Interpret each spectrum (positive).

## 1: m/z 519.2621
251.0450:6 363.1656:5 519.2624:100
Tentative composition C24H40N4NaO5S+. Another ion of the same compound would help confirm this. Observed at 8.4 min.

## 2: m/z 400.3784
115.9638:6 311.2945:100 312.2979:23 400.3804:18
Tentative composition C24H50NO3+. Observed at 8.4 min.
Candidates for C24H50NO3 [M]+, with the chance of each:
2-hydroxyethyl-dimethyl-(2-octadecanoyloxyethyl)azanium, CCCCCCCCCCCCCCCCCC(=O)OCC[N+](C)(C)CCO, p=0.42
something else, p=0.58
Assigned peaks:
m/z 311.2945 C20H39O2+ (C4H11NO lost)
m/z 400.3804 C24H50NO3+ precursor

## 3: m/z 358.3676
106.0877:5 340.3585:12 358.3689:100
The ion is C22H48NO2+. This scan alone may not settle the call. Observed at 7.8 min.
Candidates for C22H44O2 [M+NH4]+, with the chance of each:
behenic-acid, CCCCCCCCCCCCCCCCCCCCCC(=O)O, p=0.29
something else, p=0.71
Assigned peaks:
m/z 340.3585 C22H46NO+ (H2O lost)
m/z 358.3689 C22H48NO2+ precursor

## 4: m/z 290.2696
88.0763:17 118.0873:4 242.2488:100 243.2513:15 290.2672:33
Tentative composition C16H36NO3+. Observed at 5.9 min.
Candidates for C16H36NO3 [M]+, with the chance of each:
dodecyl-hydroxy-bis(2-hydroxyethyl)azanium, CCCCCCCCCCCC[N+](O)(CCO)CCO, p=0.43
something else, p=0.57
Assigned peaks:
m/z 88.0763 C4H10NO+
m/z 242.2488 C15H32NO+ (CH4O2 lost)
m/z 290.2672 C16H36NO3+ precursor

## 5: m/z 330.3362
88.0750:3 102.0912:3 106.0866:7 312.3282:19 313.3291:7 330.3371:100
The ion is C20H44NO2+. Observed at 7.2 min.

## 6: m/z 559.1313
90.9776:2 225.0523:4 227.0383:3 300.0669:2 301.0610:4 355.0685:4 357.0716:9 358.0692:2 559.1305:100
Reads as siloxane background ion. This scan alone may not settle the call. Observed at 9.0 min.

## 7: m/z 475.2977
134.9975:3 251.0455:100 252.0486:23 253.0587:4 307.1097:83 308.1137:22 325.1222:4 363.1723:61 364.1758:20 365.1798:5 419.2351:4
Tentative composition C28H44O4P+. This scan alone may not settle the call. Observed at 8.4 min.

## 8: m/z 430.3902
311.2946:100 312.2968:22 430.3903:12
Tentative composition C25H52NO4+. Observed at 8.1 min.
Candidates, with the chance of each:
bis(2-hydroxyethyl)-methyl-(2-octadecanoyloxyethyl)azanium, CCCCCCCCCCCCCCCCCC(=O)OCC[N+](C)(CCO)CCO as [M]+, p=0.23
2-(2-prop-2-enoxyethoxy)ethyl octadecanoate, C=CCOCCOCCOC(=O)CCCCCCCCCCCCCCCCC as [M+NH4]+, p=0.07
something else, p=0.70
Assigned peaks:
m/z 311.2946 C20H39O2+
m/z 430.3903 C25H52NO4+ precursor

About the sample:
Acquired on: maXis
This injection: blank injection
Study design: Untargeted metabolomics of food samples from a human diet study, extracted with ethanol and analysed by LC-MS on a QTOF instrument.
Extract: ethanol
Material: food
Method: C18 RP-UPLC, Bruker maXis Impact QTOF
Project: ONR - Human Diet - QTOF
Repository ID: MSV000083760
